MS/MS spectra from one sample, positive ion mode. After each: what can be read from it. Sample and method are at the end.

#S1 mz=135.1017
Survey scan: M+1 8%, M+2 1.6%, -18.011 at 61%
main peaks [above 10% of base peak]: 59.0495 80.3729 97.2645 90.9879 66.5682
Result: The ion is C6H15O3+. This scan alone may not settle the call. Some main peaks are unassigned, so the spectrum may be mixed. It comes off at 565 s. CE 35.

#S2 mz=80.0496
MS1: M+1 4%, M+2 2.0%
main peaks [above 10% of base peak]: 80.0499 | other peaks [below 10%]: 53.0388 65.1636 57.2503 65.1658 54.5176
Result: The ion is C5H6N+. This scan alone may not settle the call. It comes off at 566 s. CE 35.

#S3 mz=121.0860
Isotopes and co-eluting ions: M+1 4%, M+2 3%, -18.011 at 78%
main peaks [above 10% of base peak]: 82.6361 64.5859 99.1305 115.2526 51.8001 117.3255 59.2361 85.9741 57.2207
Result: Tentative composition C5H13O3+. This scan alone may not settle the call. Some main peaks are unassigned, so the spectrum may be mixed. It comes off at 566 s. CE 35.

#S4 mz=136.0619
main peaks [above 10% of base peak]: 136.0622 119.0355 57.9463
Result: The ion is C5H6N5+. This scan alone may not settle the call. Confidence 0.98. It comes off at 567 s. CE 35.
Peaks:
- 136.0622 C5H6N5+ precursor
- 119.0355 C5H3N4+ (NH3 lost)

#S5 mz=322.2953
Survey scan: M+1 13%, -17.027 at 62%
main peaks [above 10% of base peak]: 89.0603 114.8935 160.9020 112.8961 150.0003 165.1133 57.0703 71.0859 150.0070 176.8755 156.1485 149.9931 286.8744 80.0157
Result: Not annotated. It comes off at 567 s. CE 35.

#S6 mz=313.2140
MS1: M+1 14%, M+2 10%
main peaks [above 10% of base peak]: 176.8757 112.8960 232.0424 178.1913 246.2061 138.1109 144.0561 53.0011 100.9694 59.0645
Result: The ion is C16H34KO3+. This ion alone may not settle the call. Some main peaks are unassigned, so the spectrum may be mixed. It comes off at 568 s. CE 35.

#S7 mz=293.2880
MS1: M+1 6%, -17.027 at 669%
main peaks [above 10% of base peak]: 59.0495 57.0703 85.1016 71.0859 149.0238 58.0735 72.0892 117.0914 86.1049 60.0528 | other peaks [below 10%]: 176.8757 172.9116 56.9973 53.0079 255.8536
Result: Likely formula C16H34O3 ([M+NH4]+, ion C16H38NO3+). The selected precursor is its M+1 isotope peak. Confidence 0.89. It comes off at 568 s. CE 35.

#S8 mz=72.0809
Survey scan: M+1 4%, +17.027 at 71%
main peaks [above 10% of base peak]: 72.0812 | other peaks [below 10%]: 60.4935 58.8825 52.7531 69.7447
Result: The ion is C4H10N+. May be an in-source fragment. It comes off at 569 s. CE 35.

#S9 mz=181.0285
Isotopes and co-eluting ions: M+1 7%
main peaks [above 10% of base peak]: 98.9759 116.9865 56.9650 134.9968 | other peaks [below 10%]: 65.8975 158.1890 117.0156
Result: Likely inorganic or metal-containing ion. Confidence 0.80. It comes off at 570 s. CE 35.

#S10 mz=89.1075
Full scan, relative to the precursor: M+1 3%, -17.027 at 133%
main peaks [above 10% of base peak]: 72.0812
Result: [M+H]+ of C4H12N2, probably Putrescine, NCCCCN. Likely class: Organonitrogen compounds. This scan alone may not settle the call. Confidence 0.89. It comes off at 571 s. CE 35.
Chance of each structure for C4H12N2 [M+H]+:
- 0.89 Putrescine, NCCCCN
- 0.11 something else
Peaks:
- 72.0812 C4H10N+ (NH3 lost)

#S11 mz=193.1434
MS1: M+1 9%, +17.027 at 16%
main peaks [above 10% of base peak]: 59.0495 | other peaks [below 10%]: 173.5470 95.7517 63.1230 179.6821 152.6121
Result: Likely formula C9H20O4 ([M+H]+, ion C9H21O4+). Likely class: Organooxygen compounds. This scan alone may not settle the call. Confidence 0.91. It comes off at 571 s. CE 35.
Chance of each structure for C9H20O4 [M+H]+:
- 0.17 2-[2-(2-hydroxypropoxy)propoxy]propan-1-ol, CC(O)COC(C)COC(C)CO
- 0.09 1-[2-(2-hydroxypropoxy)propoxy]propan-2-ol, CC(O)COCC(C)OCC(C)O
- 0.06 3-[3-(3-hydroxypropoxy)propoxy]propan-1-ol, OCCCOCCCOCCCO
- 0.68 something else
Peaks:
- 59.0495 C3H7O+

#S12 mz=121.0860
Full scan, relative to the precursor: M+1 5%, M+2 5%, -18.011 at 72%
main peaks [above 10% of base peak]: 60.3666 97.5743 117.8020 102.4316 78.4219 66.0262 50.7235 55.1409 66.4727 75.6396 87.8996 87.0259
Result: Likely formula C5H12O3 ([M+H]+, ion C5H13O3+). Some main peaks are unassigned, so the spectrum may be mixed. It comes off at 571 s. CE 35.

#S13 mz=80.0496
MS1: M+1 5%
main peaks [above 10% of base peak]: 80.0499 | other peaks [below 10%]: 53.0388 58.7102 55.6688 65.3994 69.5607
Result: The ion is C5H6N+. This scan alone may not settle the call. It comes off at 571 s. CE 35.

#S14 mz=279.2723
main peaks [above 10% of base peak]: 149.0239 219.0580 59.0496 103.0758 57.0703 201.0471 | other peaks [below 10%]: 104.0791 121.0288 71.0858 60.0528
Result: The ion is C15H36NO3+. The selected precursor is its M+1 isotope peak. The spectrum may be mixed. It comes off at 572 s. CE 35.

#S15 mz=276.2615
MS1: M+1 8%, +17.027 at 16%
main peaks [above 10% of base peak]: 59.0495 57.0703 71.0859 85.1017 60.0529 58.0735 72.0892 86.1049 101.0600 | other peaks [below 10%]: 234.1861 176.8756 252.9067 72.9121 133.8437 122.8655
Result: Likely formula C16H34O3 ([M+H]+, ion C16H35O3+). The selected precursor is its M+1 isotope peak. Confidence 0.92. It comes off at 574 s. CE 35.

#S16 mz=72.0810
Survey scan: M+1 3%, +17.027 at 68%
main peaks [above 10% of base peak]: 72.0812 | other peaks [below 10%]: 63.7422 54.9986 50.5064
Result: The ion is C4H10N+. This ion alone may not settle the call. It comes off at 574 s. CE 35.

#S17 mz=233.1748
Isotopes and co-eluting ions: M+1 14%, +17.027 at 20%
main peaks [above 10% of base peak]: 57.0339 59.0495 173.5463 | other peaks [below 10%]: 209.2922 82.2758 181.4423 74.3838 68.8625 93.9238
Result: Tentative composition C12H25O4+. Confidence 0.90. It comes off at 574 s. CE 35.
Chance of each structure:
- 0.05 Tetrapropylene glycol, CC(O)COC(C)COC(C)COC(C)CO as [M+H-H2O]+
- 0.04 3-[3-(3-prop-2-enoxypropoxy)propoxy]propan-1-ol, C=CCOCCCOCCCOCCCO as [M+H]+
- 0.04 CC=COC(C)COCC(C)OCC(C)O as [M+H]+ (in silico)
- 0.87 something else
Peaks:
- 59.0495 C3H7O+
- 57.0339 C3H5O+

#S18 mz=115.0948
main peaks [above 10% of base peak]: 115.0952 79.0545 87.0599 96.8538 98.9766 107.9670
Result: The ion is C6H12NO+. The selected precursor is its M+1 isotope peak. The spectrum may be mixed. It comes off at 575 s. CE 35.

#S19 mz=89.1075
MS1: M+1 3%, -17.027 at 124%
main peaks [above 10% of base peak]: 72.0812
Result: Likely formula C4H12N2 ([M+H]+, ion C4H13N2+). Likely class: Organonitrogen compounds. Confidence 0.86. It comes off at 576 s. CE 35.
Chance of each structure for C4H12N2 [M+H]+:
- 0.30 Putrescine, NCCCCN
- 0.04 1,1-Dimethylethylenediamine, CN(C)CCN
- 0.66 something else
Peaks:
- 72.0812 C4H10N+ (NH3 lost)

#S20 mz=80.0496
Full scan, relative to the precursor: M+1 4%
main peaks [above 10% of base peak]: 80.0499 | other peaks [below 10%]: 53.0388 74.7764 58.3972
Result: The ion is C5H6N+. This scan alone may not settle the call. Confidence 0.98. It comes off at 577 s. CE 35.
Peaks:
- 80.0499 C5H6N+ precursor
- 53.0388 C4H5+ (HCN lost)

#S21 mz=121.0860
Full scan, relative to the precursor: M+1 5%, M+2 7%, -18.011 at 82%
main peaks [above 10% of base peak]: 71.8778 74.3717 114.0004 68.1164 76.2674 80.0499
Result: Tentative composition C5H13O3+. Some main peaks are unassigned, so the spectrum may be mixed. It comes off at 577 s. CE 35.

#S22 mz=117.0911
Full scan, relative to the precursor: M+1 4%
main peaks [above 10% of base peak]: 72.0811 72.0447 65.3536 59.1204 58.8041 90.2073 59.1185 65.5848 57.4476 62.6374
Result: Tentative composition C6H13O2+. May be an in-source fragment. Some main peaks are unassigned, so the spectrum may be mixed. It comes off at 577 s. CE 35.

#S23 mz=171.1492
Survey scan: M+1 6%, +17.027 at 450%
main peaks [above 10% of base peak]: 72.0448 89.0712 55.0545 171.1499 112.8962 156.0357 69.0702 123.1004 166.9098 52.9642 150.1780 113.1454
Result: [M+H]+ of C9H18N2O; best candidate, uncertain: 3-Cyclohexyl-1,1-dimethylurea, CN(C)C(=O)NC1CCCCC1. This scan alone may not settle the call. Confidence 0.56. It comes off at 579 s. CE 35.
Chance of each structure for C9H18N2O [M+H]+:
- 0.56 3-Cyclohexyl-1,1-dimethylurea, CN(C)C(=O)NC1CCCCC1
- 0.04 N,N,4,4,6-pentamethyl-5,6-dihydro-1,3-oxazin-2-amine, CC1CC(C)(C)N=C(N(C)C)O1
- 0.40 something else
Peaks:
- 171.1499 C9H19N2O+ precursor
- 89.0712 C3H9N2O+ (C6H10 lost)
- 72.0448 C3H6NO+ (C6H13N lost)
- 69.0702 C5H9+
- 55.0545 C4H7+

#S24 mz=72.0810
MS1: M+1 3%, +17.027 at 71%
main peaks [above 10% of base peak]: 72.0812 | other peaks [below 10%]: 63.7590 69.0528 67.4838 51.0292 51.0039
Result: Tentative composition C4H10N+. It comes off at 580 s. CE 35.

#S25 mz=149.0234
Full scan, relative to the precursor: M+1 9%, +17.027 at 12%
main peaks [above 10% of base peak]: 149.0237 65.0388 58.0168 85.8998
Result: The ion is C8H5O3+. May be an in-source fragment. It comes off at 581 s. CE 35.

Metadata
Organism: Vibrio cholerae
Mass spectrometer: Thermo Fusion Orbitrap
Method: hilic pos
Material: bacterial cells
Strain: N16961 background
Sample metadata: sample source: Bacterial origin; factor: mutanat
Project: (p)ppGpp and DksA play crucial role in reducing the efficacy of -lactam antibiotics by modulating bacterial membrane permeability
